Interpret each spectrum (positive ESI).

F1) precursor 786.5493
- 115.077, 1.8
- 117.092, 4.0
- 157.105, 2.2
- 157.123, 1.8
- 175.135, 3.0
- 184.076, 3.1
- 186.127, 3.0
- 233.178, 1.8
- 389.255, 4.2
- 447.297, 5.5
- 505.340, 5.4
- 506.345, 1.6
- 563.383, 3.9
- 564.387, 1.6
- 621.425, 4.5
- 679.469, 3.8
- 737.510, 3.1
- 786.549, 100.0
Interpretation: Small ions: 157.123 C9H17O2+, 115.077 C6H11O2+. Retention 9.7 min.

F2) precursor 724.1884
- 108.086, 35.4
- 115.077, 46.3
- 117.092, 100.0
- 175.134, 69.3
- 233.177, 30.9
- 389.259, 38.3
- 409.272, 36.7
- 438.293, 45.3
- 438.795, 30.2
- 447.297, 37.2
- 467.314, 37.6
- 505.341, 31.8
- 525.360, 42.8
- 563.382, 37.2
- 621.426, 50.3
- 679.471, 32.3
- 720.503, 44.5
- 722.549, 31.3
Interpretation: Small ions: 115.077 C6H11O2+. Retention 10.0 min.

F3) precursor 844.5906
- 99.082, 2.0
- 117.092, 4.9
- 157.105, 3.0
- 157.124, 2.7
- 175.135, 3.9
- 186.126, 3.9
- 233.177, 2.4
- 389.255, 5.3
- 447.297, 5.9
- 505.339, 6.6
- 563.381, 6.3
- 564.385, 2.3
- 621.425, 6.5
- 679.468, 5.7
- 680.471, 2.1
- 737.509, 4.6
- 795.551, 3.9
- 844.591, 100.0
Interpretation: Small ions: 117.092 C6H13O2+, 99.082 C6H11O+. Retention 10.1 min.

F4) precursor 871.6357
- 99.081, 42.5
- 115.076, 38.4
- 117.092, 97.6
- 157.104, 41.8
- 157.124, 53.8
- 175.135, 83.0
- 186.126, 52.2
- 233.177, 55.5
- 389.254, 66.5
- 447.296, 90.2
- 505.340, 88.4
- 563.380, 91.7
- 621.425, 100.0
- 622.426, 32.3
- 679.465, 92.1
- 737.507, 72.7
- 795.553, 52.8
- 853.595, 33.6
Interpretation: Not annotated. Retention 10.3 min.

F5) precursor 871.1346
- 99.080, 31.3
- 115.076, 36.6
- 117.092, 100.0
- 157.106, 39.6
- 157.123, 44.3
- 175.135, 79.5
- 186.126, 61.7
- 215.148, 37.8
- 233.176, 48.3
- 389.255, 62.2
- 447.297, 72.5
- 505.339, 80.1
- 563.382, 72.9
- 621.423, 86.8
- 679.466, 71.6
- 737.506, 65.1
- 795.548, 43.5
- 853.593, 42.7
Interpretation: Small ions: 157.123 C9H17O2+. Retention 10.2 min.

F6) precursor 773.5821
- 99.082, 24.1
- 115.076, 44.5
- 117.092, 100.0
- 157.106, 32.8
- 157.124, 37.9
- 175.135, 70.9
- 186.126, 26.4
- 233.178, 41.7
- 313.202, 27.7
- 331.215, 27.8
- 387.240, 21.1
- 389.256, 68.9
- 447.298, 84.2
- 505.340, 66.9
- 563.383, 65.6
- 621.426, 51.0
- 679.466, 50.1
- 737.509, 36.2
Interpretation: Small ions: 117.092 C6H13O2+. Retention 9.7 min.

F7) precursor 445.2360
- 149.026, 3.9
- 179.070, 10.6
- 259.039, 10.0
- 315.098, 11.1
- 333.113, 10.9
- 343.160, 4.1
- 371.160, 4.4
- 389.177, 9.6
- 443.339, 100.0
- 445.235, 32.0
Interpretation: Ion formula probably C20H39NaO7P+. This ion alone may not settle the call. Much of the strong signal is not assigned to this ion. Retention 10.0 min.

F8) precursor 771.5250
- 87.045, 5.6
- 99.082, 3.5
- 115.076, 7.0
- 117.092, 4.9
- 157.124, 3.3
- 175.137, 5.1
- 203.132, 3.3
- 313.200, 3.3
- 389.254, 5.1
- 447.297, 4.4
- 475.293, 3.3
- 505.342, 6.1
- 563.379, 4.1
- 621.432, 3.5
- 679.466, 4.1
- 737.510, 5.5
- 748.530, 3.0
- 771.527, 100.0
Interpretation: Small ions: 99.082 C6H11O+, 87.045 C4H7O2+. Retention 9.8 min.

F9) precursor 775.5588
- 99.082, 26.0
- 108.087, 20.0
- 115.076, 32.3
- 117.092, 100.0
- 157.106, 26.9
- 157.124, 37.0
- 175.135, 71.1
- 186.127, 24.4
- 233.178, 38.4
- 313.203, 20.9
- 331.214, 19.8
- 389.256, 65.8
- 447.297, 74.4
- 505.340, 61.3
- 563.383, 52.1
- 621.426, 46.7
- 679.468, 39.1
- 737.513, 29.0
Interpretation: Small ions: 117.092 C6H13O2+, 99.082 C6H11O+. Retention 9.6 min.

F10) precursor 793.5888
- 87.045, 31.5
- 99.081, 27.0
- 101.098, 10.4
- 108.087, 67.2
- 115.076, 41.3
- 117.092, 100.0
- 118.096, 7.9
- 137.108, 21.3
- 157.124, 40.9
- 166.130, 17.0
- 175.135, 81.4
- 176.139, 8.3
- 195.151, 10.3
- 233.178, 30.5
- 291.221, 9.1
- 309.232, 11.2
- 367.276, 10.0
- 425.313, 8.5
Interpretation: Small ions: 137.108 C8H13N2+, 87.045 C4H7O2+. Retention 9.9 min.

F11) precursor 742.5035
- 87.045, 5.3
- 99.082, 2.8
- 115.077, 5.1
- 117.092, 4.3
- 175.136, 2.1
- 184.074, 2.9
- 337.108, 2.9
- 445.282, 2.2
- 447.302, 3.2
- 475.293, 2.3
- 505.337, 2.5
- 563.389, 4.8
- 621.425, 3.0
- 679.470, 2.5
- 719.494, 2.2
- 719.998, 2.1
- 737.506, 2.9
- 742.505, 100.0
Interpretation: Small ions: 115.077 C6H11O2+, 87.045 C4H7O2+. Ranked ion formulas (unconfirmed): C40H73NO9P+ 0.20. Retention 9.6 min.

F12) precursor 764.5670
- 87.044, 42.3 "C4H7O2+"
- 99.081, 34.4 "C6H11O+"
- 101.097, 8.4 "C6H13O+"
- 108.088, 82.2
- 115.076, 51.4 "C6H11O2+"
- 117.092, 100.0 "C6H13O2+"
- 137.108, 43.4
- 157.124, 35.1
- 159.140, 7.9
- 166.130, 12.3
- 175.135, 83.1
- 176.138, 12.2
- 184.076, 12.1 "C12H10NO+"
- 204.158, 9.4 "C10H22NO3+"
- 233.178, 43.2
- 309.232, 13.5
- 367.271, 14.1
- 425.316, 10.6 "C25H46O3P+"
Interpretation: Tentatively the lipid PC O-36:6 (C44H78NO7P, [M+H]+). This scan alone may not settle the call. Retention 9.6 min.

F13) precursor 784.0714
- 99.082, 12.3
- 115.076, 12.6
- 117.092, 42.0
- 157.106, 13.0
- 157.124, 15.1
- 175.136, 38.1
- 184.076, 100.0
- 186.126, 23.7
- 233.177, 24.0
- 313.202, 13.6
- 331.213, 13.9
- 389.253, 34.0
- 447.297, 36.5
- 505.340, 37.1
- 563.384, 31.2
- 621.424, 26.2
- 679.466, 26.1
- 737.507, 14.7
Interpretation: Small ions: 117.092 C6H13O2+, 115.076 C6H11O2+. Retention 9.6 min.

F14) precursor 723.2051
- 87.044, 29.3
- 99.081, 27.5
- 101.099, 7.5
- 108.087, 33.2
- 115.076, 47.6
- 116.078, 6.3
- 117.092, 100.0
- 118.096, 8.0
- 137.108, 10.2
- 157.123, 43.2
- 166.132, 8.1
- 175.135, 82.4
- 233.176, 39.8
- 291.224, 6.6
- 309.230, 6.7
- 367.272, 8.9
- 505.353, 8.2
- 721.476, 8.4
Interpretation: Small ions: 157.123 C9H17O2+, 137.108 C8H13N2+, 87.044 C4H7O2+. Retention 10.3 min.

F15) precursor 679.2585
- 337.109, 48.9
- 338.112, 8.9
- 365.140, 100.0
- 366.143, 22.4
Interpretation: Ranked ion formulas (unconfirmed): C33H43O15+ 0.30. Retention 9.7 min.

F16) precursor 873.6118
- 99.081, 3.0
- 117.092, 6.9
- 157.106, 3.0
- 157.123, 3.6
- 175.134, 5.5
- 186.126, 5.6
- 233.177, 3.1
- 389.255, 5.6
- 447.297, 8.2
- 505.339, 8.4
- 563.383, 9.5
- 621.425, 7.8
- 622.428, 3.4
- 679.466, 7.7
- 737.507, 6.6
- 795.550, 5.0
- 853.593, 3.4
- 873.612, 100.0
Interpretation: Small ions: 157.123 C9H17O2+, 117.092 C6H13O2+. Retention 10.3 min.

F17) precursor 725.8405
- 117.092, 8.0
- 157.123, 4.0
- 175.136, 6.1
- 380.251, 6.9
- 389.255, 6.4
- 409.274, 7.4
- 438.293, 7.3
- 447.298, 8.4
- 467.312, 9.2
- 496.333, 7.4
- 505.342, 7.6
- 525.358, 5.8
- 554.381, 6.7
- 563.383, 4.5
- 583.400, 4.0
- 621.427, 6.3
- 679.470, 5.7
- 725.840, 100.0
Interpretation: Small ions: 157.123 C9H17O2+, 117.092 C6H13O2+. Retention 9.8 min.

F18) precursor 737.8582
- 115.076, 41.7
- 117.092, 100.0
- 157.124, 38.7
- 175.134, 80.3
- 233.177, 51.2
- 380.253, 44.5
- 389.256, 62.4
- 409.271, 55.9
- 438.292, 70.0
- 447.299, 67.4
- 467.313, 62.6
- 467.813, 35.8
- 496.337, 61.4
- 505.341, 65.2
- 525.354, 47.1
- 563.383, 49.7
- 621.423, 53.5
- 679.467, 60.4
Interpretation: No annotation. Retention 10.2 min.

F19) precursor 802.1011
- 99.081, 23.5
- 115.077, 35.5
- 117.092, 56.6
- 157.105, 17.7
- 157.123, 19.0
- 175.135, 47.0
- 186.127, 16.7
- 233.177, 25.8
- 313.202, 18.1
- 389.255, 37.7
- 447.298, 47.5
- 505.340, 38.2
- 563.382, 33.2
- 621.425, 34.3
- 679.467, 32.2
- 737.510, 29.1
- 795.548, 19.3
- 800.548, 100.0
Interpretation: Small ions: 157.123 C9H17O2+. Retention 9.9 min.

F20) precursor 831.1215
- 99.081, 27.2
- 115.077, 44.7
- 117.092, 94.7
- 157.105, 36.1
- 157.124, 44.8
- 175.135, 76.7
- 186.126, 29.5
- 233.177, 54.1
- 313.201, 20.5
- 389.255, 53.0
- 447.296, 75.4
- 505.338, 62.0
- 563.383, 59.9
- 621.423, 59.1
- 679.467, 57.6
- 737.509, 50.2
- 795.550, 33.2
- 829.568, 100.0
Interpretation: Small ions: 115.077 C6H11O2+. Retention 10.1 min.

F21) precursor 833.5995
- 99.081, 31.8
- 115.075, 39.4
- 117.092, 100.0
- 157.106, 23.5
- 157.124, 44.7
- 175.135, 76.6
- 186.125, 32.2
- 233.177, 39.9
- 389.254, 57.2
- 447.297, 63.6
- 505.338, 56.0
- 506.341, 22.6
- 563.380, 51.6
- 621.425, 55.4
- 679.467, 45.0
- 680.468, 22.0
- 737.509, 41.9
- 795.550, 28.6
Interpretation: Unassigned. Retention 10.0 min.

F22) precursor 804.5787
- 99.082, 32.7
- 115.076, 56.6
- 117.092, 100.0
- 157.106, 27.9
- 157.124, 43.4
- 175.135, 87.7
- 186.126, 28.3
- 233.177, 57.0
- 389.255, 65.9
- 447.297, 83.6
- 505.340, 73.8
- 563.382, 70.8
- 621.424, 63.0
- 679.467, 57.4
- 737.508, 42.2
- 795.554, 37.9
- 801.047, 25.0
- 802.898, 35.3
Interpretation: Small ions: 99.082 C6H11O+. Retention 9.9 min.

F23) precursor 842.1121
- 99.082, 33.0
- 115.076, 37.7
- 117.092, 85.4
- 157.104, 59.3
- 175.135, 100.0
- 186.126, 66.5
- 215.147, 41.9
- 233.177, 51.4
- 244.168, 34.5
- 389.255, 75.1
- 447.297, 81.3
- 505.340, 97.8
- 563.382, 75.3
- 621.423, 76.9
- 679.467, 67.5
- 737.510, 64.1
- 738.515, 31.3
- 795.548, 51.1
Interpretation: Small ions: 99.082 C6H11O+. Retention 10.0 min.

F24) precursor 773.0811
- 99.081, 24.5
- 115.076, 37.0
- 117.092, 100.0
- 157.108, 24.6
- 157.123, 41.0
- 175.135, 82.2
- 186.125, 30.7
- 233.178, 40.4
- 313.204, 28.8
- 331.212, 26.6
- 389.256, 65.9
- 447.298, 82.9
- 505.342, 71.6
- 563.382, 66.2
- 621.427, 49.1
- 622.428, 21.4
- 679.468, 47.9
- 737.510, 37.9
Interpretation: Small ions: 157.123 C9H17O2+, 117.092 C6H13O2+. Retention 9.6 min.

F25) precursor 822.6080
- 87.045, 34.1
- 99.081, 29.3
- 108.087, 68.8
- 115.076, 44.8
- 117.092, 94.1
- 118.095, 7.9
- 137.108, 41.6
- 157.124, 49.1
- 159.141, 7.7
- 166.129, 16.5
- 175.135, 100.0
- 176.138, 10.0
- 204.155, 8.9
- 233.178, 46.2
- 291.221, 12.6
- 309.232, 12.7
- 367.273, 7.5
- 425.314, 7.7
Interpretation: Small ions: 137.108 C8H13N2+, 87.045 C4H7O2+. Retention 10.1 min.

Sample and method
Sample origin: Homo sapiens
Mass spectrometer: maXis
Preparation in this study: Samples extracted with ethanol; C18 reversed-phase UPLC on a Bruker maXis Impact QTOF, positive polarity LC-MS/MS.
Clinical group: healthy late preterm infant
Material: oral cavity swab
Method: C18 RP-UPLC maXis Impact positive mode
